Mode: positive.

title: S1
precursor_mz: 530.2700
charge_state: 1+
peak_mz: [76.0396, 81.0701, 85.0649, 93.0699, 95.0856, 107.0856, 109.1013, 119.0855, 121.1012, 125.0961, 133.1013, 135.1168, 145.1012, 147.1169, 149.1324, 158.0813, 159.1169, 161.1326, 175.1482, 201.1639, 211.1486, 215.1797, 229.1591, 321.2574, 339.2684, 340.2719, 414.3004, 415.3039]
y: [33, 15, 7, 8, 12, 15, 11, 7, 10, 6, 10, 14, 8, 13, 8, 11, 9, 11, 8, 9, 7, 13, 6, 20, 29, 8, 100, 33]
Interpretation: Small ions: 161.1326 C12H17+, 159.1169 C12H15+, 149.1324 C11H17+, 147.1169 C11H15+, 145.1012 C11H13+, 135.1168 C10H15+, 133.1013 C10H13+, 119.0855 C9H11+, 109.1013 C8H13+, 107.0856 C8H11+, 95.0856 C7H11+, 93.0699 C7H9+, 81.0701 C6H9+, 76.0396 C2H6NO2+. Tentative formulas, best first: C26H45NO6PS+ (100% of fragment height). tR 3.0 min.

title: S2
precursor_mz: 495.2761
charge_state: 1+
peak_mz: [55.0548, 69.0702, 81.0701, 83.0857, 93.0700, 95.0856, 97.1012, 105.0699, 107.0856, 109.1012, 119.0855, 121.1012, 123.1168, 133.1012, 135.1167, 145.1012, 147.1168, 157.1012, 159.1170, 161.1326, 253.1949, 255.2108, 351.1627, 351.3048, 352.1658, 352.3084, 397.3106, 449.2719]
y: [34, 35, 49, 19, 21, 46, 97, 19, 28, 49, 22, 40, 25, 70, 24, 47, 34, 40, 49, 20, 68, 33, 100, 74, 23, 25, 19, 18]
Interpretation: Losses from the precursor: CH2O2 to 449.2719. Small ions: 161.1326 C12H17+, 159.1170 C12H15+, 157.1012 C12H13+, 147.1168 C11H15+, 145.1012 C11H13+, 135.1167 C10H15+, 133.1012 C10H13+, 123.1168 C9H15+, 119.0855 C9H11+, 109.1012 C8H13+, 107.0856 C8H11+, 105.0699 C8H9+, 97.1012 C7H13+, 95.0856 C7H11+, 93.0700 C7H9+, 83.0857 C6H11+, 81.0701 C6H9+, 69.0702 C5H9+, 55.0548 C4H7+. Tentative formulas, best first: C27H43O6S+ (96% of fragment height). tR 3.1 min.

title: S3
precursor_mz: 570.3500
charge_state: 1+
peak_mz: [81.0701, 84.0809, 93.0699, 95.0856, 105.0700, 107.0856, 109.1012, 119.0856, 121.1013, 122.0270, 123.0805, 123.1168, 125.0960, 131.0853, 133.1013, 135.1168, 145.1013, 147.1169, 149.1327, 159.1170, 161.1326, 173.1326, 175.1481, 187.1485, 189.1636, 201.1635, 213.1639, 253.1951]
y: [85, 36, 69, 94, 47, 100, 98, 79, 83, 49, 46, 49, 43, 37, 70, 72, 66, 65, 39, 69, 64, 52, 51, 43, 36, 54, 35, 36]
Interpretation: Tentative composition C27H48N5O8+. This spectrum alone may not be enough to confirm it. Confidence 0.50. tR 3.0 min.
Fragment ions: 81.0701 = C6H9+; 84.0809 = C5H10N+; 93.0699 = C7H9+; 95.0856 = C7H11+; 105.0700 = C8H9+; 107.0856 = C8H11+; 109.1012 = C8H13+; 119.0856 = C9H11+; 123.0805 = C8H11O+; 123.1168 = C9H15+; 125.0960 = C8H13O+; 131.0853 = C10H11+; 133.1013 = C10H13+; 135.1168 = C10H15+; 145.1013 = C11H13+; 147.1169 = C11H15+; 149.1327 = C11H17+; 159.1170 = C12H15+; 161.1326 = C12H17+; 173.1326 = C13H17+; 175.1481 = C13H19+; 187.1485 = C14H19+; 189.1636 = C14H21+; 201.1635 = C15H21+; 213.1639 = C16H21+; 253.1951 = C19H25+

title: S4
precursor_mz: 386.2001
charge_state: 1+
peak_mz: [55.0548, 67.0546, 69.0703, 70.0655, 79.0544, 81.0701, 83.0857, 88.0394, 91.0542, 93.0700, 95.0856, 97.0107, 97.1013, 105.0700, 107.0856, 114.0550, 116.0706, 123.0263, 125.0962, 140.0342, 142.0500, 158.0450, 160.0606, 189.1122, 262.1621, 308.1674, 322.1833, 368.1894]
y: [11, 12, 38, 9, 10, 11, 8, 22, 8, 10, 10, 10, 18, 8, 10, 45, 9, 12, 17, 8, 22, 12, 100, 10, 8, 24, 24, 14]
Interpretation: Tentative composition C19H32NO5S+. Confidence 0.50. tR 3.0 min.
Fragment ions: 55.0548 = C4H7+; 67.0546 = C5H7+; 69.0703 = C5H9+; 70.0655 = C4H8N+; 79.0544 = C6H7+; 81.0701 = C6H9+; 83.0857 = C6H11+; 88.0394 = C3H6NO2+; 91.0542 = C7H7+; 93.0700 = C7H9+; 95.0856 = C7H11+; 97.0107 = C5H5S+; 97.1013 = C7H13+; 105.0700 = C8H9+; 107.0856 = C8H11+; 114.0550 = C5H8NO2+; 116.0706 = C5H10NO2+; 123.0263 = C7H7S+; 125.0962 = C8H13O+; 140.0342 = C6H6NO3+; 142.0500 = C6H8NO3+; 158.0450 = C6H8NO4+; 160.0606 = C6H10NO4+; 189.1122 = C9H17O4+; 262.1621 = C16H24NS+; 308.1674 = C17H26NO2S+; 322.1833 = C18H28NO2S+; 368.1894 = C19H30NO4S+

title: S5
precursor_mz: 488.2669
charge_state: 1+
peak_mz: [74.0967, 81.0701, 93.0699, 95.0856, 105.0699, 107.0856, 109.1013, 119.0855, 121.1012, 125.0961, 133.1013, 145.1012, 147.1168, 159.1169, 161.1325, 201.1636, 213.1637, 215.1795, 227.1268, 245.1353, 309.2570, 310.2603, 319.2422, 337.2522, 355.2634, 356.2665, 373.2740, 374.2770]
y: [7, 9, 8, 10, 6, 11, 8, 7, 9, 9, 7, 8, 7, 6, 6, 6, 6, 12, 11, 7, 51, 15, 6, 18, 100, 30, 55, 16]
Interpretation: Ion C24H42NO7S+, likely [M+NH4]+ of C24H38O7S; structure open. tR 3.1 min.

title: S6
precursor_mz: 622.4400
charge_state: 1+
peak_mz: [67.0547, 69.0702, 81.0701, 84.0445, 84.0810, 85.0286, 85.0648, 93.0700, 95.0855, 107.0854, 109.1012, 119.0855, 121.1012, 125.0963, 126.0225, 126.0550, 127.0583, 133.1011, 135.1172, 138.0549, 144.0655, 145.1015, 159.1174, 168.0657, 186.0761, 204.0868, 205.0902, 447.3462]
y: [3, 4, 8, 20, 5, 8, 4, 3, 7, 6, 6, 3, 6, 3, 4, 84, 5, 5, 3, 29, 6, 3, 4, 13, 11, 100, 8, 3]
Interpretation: Small ions: 144.0655 C6H10NO3+, 109.1012 C8H13+, 107.0854 C8H11+, 95.0855 C7H11+, 85.0286 C4H5O2+, 84.0445 C4H6NO+, 81.0701 C6H9+. tR 3.0 min.

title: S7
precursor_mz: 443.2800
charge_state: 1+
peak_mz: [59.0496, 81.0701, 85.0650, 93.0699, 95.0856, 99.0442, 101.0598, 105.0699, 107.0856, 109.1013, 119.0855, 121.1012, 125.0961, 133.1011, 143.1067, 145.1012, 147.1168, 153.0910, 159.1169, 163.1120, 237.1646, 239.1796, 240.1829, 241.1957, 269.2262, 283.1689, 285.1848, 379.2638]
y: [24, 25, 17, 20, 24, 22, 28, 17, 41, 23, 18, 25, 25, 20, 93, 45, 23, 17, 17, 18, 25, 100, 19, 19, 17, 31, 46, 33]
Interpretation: Tentative composition C27H39O5+. Confidence 0.79. tR 3.0 min.
Fragment ions: 59.0496 = C3H7O+; 81.0701 = C6H9+; 85.0650 = C5H9O+; 93.0699 = C7H9+; 95.0856 = C7H11+; 99.0442 = C5H7O2+; 101.0598 = C5H9O2+; 105.0699 = C8H9+; 107.0856 = C8H11+; 109.1013 = C8H13+; 119.0855 = C9H11+; 125.0961 = C8H13O+; 133.1011 = C10H13+; 143.1067 = C8H15O2+; 145.1012 = C11H13+; 147.1168 = C11H15+; 153.0910 = C9H13O2+; 159.1169 = C12H15+; 163.1120 = C11H15O+; 237.1646 = C18H21+; 239.1796 = C18H23+; 241.1957 = C18H25+; 269.2262 = C20H29+; 283.1689 = C19H23O2+; 285.1848 = C19H25O2+; 379.2638 = C26H35O2+

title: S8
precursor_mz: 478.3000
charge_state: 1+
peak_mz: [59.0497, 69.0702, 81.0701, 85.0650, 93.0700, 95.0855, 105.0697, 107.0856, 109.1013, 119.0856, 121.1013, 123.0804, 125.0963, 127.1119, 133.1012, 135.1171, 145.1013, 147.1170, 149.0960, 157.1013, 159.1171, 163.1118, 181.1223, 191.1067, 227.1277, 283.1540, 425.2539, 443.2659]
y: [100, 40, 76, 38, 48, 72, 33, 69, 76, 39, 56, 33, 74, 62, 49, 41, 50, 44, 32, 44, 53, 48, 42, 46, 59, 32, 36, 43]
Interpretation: Ion C23H44NO9+, likely [M+NH4]+ of C23H40O9; structure open. This scan alone may not settle the call. Confidence 0.80. tR 3.1 min.
Fragment ions: 59.0497 = C3H7O+; 69.0702 = C5H9+; 81.0701 = C6H9+; 85.0650 = C5H9O+; 93.0700 = C7H9+; 95.0855 = C7H11+; 105.0697 = C8H9+; 107.0856 = C8H11+; 109.1013 = C8H13+; 119.0856 = C9H11+; 123.0804 = C8H11O+; 125.0963 = C8H13O+; 127.1119 = C8H15O+; 133.1012 = C10H13+; 135.1171 = C10H15+; 145.1013 = C11H13+; 147.1170 = C11H15+; 149.0960 = C10H13O+; 157.1013 = C12H13+; 159.1171 = C12H15+; 163.1118 = C11H15O+; 181.1223 = C11H17O2+; 191.1067 = C12H15O2+; 227.1277 = C12H19O4+; 425.2539 = C23H37O7+; 443.2659 = C23H39O8+

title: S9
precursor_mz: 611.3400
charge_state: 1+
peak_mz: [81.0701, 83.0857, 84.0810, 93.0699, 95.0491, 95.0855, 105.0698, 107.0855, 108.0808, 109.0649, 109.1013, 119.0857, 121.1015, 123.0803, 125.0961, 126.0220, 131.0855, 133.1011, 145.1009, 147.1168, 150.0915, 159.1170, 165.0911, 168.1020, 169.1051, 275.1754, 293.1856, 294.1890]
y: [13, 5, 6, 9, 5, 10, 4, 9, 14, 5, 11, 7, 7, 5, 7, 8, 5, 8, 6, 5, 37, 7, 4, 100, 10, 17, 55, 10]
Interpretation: Small ions: 159.1170 C12H15+, 147.1168 C11H15+, 145.1009 C11H13+, 133.1011 C10H13+, 119.0857 C9H11+, 109.1013 C8H13+, 108.0808 C7H10N+, 107.0855 C8H11+, 95.0855 C7H11+, 93.0699 C7H9+, 84.0810 C5H10N+, 81.0701 C6H9+. tR 3.0 min.

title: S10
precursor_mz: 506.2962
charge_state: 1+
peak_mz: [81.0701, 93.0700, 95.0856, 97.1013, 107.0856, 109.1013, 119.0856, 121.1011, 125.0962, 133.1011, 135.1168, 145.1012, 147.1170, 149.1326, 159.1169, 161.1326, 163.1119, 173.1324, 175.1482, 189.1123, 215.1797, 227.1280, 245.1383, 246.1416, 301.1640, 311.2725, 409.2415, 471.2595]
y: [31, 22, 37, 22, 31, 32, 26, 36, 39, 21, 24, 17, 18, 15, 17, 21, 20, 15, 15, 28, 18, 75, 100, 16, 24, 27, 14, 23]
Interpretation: Tentative composition C24H44NO10+. This scan alone may not settle the call. Confidence 0.82. tR 3.1 min.
Fragment ions: 81.0701 = C6H9+; 93.0700 = C7H9+; 95.0856 = C7H11+; 97.1013 = C7H13+; 107.0856 = C8H11+; 109.1013 = C8H13+; 119.0856 = C9H11+; 125.0962 = C8H13O+; 133.1011 = C10H13+; 135.1168 = C10H15+; 145.1012 = C11H13+; 147.1170 = C11H15+; 149.1326 = C11H17+; 159.1169 = C12H15+; 161.1326 = C12H17+; 163.1119 = C11H15O+; 173.1324 = C13H17+; 175.1482 = C13H19+; 189.1123 = C9H17O4+; 215.1797 = C16H23+; 227.1280 = C12H19O4+; 245.1383 = C12H21O5+; 301.1640 = C15H25O6+; 311.2725 = C23H35+; 409.2415 = C19H37O9+; 471.2595 = C24H39O9+

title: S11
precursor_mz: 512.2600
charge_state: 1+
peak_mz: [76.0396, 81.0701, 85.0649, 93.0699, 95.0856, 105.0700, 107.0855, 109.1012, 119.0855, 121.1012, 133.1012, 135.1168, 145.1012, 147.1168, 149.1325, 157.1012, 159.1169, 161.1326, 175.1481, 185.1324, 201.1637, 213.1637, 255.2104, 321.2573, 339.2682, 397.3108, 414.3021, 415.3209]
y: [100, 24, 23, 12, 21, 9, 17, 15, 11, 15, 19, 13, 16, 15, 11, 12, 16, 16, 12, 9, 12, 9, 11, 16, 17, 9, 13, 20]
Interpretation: Small ions: 161.1326 C12H17+, 159.1169 C12H15+, 157.1012 C12H13+, 149.1325 C11H17+, 147.1168 C11H15+, 145.1012 C11H13+, 135.1168 C10H15+, 133.1012 C10H13+, 119.0855 C9H11+, 109.1012 C8H13+, 107.0855 C8H11+, 105.0700 C8H9+, 95.0856 C7H11+, 93.0699 C7H9+, 81.0701 C6H9+, 76.0396 C2H6NO2+. tR 3.1 min.

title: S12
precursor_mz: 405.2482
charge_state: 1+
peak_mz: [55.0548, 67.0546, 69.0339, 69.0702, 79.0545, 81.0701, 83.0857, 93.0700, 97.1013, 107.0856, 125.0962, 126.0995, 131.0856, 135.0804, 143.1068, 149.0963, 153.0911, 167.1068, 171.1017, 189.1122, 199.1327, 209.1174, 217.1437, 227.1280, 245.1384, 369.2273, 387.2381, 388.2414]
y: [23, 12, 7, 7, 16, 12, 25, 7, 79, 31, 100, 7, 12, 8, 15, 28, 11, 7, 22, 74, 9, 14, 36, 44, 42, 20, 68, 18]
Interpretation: Tentative composition C20H37O8+. tR 3.0 min.
Fragment ions: 55.0548 = C4H7+; 67.0546 = C5H7+; 69.0339 = C4H5O+; 69.0702 = C5H9+; 79.0545 = C6H7+; 81.0701 = C6H9+; 83.0857 = C6H11+; 93.0700 = C7H9+; 97.1013 = C7H13+; 107.0856 = C8H11+; 125.0962 = C8H13O+; 131.0856 = C10H11+; 135.0804 = C9H11O+; 143.1068 = C8H15O2+; 149.0963 = C10H13O+; 153.0911 = C9H13O2+; 167.1068 = C10H15O2+; 171.1017 = C9H15O3+; 189.1122 = C9H17O4+; 199.1327 = C11H19O3+; 209.1174 = C12H17O3+; 217.1437 = C11H21O4+; 227.1280 = C12H19O4+; 245.1384 = C12H21O5+; 369.2273 = C20H33O6+; 387.2381 = C20H35O7+

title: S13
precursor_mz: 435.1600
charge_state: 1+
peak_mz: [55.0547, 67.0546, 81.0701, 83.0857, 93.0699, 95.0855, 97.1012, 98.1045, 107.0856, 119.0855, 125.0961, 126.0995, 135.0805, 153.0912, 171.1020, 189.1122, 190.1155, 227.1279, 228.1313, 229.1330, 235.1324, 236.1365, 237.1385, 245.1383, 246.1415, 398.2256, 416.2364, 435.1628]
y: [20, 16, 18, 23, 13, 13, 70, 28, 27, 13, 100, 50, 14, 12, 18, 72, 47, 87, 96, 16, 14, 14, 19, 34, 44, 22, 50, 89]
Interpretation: Small ions: 171.1020 C9H15O3+, 119.0855 C9H11+, 107.0856 C8H11+, 97.1012 C7H13+, 95.0855 C7H11+, 93.0699 C7H9+, 83.0857 C6H11+, 81.0701 C6H9+, 67.0546 C5H7+, 55.0547 C4H7+. tR 3.1 min.

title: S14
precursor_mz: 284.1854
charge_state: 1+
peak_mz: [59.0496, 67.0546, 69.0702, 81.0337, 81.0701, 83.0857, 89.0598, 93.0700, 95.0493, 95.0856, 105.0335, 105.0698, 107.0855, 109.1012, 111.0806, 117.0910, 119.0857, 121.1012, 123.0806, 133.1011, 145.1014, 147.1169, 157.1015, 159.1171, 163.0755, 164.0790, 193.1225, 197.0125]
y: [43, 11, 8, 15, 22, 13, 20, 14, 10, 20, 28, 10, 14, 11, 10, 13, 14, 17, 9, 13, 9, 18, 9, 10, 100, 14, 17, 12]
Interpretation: Ion C15H26NO4+, likely [M+NH4]+ of C15H22O4; structure open. Confidence 0.83. tR 3.0 min.
Fragment ions: 59.0496 = C3H7O+; 67.0546 = C5H7+; 69.0702 = C5H9+; 81.0337 = C5H5O+; 81.0701 = C6H9+; 83.0857 = C6H11+; 93.0700 = C7H9+; 95.0493 = C6H7O+; 95.0856 = C7H11+; 105.0335 = C7H5O+; 105.0698 = C8H9+; 107.0855 = C8H11+; 109.1012 = C8H13+; 111.0806 = C7H11O+; 117.0910 = C6H13O2+; 119.0857 = C9H11+; 123.0806 = C8H11O+; 133.1011 = C10H13+; 145.1014 = C11H13+; 147.1169 = C11H15+; 157.1015 = C12H13+; 159.1171 = C12H15+; 193.1225 = C12H17O2+

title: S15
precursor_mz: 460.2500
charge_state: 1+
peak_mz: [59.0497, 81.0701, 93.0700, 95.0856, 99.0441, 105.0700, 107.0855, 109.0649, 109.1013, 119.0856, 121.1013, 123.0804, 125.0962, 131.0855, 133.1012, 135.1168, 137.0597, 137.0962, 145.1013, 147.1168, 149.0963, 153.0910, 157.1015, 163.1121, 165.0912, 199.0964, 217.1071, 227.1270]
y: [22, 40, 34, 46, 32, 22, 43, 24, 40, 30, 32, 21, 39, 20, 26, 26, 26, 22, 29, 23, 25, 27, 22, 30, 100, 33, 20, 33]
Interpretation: Small ions: 163.1121 C11H15O+, 157.1015 C12H13+, 147.1168 C11H15+, 145.1013 C11H13+, 135.1168 C10H15+, 133.1012 C10H13+, 131.0855 C10H11+, 119.0856 C9H11+, 109.1013 C8H13+, 107.0855 C8H11+, 105.0700 C8H9+, 95.0856 C7H11+, 93.0700 C7H9+, 81.0701 C6H9+, 59.0497 C3H7O+. Tentative formulas, best first: C29H34NO4+ (100% of fragment height). tR 3.1 min.

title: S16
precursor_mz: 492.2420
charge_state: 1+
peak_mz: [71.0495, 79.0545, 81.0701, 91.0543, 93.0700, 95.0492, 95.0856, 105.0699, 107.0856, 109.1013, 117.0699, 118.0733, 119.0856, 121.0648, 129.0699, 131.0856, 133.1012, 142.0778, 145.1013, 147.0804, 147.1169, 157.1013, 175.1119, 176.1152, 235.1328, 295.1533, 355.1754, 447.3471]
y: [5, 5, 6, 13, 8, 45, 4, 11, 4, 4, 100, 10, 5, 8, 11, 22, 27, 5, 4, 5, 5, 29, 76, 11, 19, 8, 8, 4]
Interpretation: Ion C22H38NO11+, likely [M+NH4]+ of C22H34O11; structure open. Confidence 0.88. tR 3.1 min.
Fragment ions: 71.0495 = C4H7O+; 79.0545 = C6H7+; 81.0701 = C6H9+; 91.0543 = C7H7+; 93.0700 = C7H9+; 95.0492 = C6H7O+; 105.0699 = C8H9+; 107.0856 = C8H11+; 117.0699 = C9H9+; 119.0856 = C9H11+; 121.0648 = C8H9O+; 129.0699 = C10H9+; 131.0856 = C10H11+; 133.1012 = C10H13+; 147.0804 = C10H11O+; 147.1169 = C11H15+; 157.1013 = C12H13+; 175.1119 = C12H15O+; 235.1328 = C14H19O3+; 295.1533 = C16H23O5+; 355.1754 = C18H27O7+

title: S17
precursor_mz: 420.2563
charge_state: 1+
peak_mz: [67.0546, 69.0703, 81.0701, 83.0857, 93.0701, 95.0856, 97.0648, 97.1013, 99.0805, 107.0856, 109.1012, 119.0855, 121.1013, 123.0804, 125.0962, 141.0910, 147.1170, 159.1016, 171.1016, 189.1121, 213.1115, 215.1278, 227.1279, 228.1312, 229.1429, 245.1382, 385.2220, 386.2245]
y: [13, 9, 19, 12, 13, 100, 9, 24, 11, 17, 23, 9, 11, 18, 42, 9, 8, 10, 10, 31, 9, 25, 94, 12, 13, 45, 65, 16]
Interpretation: Tentative composition C20H38NO8+. tR 3.0 min.
Fragment ions: 67.0546 = C5H7+; 69.0703 = C5H9+; 81.0701 = C6H9+; 83.0857 = C6H11+; 93.0701 = C7H9+; 95.0856 = C7H11+; 97.0648 = C6H9O+; 97.1013 = C7H13+; 99.0805 = C6H11O+; 107.0856 = C8H11+; 109.1012 = C8H13+; 119.0855 = C9H11+; 123.0804 = C8H11O+; 125.0962 = C8H13O+; 141.0910 = C8H13O2+; 147.1170 = C11H15+; 159.1016 = C8H15O3+; 171.1016 = C9H15O3+; 189.1121 = C9H17O4+; 213.1115 = C11H17O4+; 215.1278 = C11H19O4+; 227.1279 = C12H19O4+; 229.1429 = C12H21O4+; 245.1382 = C12H21O5+; 385.2220 = C20H33O7+

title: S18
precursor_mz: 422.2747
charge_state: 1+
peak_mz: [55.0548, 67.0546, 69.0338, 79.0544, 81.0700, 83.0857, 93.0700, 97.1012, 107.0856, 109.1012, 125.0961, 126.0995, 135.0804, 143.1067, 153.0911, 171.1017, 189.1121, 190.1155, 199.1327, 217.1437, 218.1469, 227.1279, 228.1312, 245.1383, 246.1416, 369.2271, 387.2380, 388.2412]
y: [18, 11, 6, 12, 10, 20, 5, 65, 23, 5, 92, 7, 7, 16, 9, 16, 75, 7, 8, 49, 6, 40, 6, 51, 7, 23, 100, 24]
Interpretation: Tentative composition C20H40NO8+. tR 3.0 min.
Fragment ions: 55.0548 = C4H7+; 67.0546 = C5H7+; 69.0338 = C4H5O+; 79.0544 = C6H7+; 81.0700 = C6H9+; 83.0857 = C6H11+; 93.0700 = C7H9+; 97.1012 = C7H13+; 107.0856 = C8H11+; 109.1012 = C8H13+; 125.0961 = C8H13O+; 135.0804 = C9H11O+; 143.1067 = C8H15O2+; 153.0911 = C9H13O2+; 171.1017 = C9H15O3+; 189.1121 = C9H17O4+; 199.1327 = C11H19O3+; 217.1437 = C11H21O4+; 227.1279 = C12H19O4+; 245.1383 = C12H21O5+; 369.2271 = C20H33O6+; 387.2380 = C20H35O7+

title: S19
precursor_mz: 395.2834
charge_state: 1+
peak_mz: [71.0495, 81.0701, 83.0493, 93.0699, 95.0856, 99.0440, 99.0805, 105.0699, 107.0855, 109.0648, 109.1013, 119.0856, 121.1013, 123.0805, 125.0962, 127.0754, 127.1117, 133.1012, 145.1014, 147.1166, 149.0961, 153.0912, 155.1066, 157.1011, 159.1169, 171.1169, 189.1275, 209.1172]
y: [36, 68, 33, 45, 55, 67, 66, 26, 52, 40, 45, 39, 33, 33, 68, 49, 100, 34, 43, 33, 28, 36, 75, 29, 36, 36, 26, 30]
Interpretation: Small ions: 171.1169 C13H15+, 159.1169 C12H15+, 157.1011 C12H13+, 147.1166 C11H15+, 145.1014 C11H13+, 133.1012 C10H13+, 119.0856 C9H11+, 109.1013 C8H13+, 107.0855 C8H11+, 105.0699 C8H9+, 95.0856 C7H11+, 93.0699 C7H9+, 81.0701 C6H9+, 71.0495 C4H7O+. Tentative formulas, best first: C20H43O5S+ (100% of fragment height). tR 3.0 min.

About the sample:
Species: Homo sapiens
Mass spectrometer: Q Exactive
Method: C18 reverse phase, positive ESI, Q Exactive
Material: feces
Extract: ethanol-water (9:1)
